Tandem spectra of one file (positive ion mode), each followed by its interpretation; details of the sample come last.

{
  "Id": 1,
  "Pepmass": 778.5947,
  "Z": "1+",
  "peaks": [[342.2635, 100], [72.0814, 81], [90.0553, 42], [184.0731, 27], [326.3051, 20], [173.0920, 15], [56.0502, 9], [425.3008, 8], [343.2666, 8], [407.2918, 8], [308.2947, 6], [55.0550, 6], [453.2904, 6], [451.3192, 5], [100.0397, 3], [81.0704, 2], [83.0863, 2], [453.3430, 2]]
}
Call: By mass alone: 173.0920 C7H13N2O3+, 90.0553 C3H8NO2+, 72.0814 C4H10N+, 56.0502 C3H6N+, 55.0550 C4H7+. No formula scored well. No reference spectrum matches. tR 3006 s.

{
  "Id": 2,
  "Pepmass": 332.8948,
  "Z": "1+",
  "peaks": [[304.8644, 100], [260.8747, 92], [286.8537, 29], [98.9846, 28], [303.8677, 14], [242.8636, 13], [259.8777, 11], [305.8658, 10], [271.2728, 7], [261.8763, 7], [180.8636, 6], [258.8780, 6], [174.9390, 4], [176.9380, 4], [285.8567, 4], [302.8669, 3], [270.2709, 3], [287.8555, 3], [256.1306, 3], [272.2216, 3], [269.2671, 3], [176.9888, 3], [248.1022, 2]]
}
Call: Likely inorganic or metal-containing ion. tR 3008 s.

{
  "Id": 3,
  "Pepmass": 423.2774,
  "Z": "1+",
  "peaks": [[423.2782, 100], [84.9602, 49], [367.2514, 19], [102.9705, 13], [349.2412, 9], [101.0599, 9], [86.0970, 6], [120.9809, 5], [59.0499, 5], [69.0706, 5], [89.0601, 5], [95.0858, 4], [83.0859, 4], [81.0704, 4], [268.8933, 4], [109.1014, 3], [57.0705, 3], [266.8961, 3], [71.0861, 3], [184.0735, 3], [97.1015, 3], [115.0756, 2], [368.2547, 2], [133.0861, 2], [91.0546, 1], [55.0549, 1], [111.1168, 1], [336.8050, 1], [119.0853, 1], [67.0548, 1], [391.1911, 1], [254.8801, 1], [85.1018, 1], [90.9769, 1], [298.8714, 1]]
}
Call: By mass alone: 109.1014 C8H13+, 101.0599 C5H9O2+, 97.1015 C7H13+, 95.0858 C7H11+, 89.0601 C4H9O2+, 86.0970 C5H12N+, 83.0859 C6H11+, 81.0704 C6H9+, 71.0861 C5H11+, 69.0706 C5H9+, 59.0499 C3H7O+, 57.0705 C4H9+. No formula scored well. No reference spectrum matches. tR 3008 s.

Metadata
Organism: Bathymodiolus azoricus
MS platform: Q Exactive
Preparation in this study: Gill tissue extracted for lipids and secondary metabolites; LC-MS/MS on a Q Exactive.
Sample metadata: material: gill tissue
Data set: Bathymodiolus comp
Tags: metabolomics
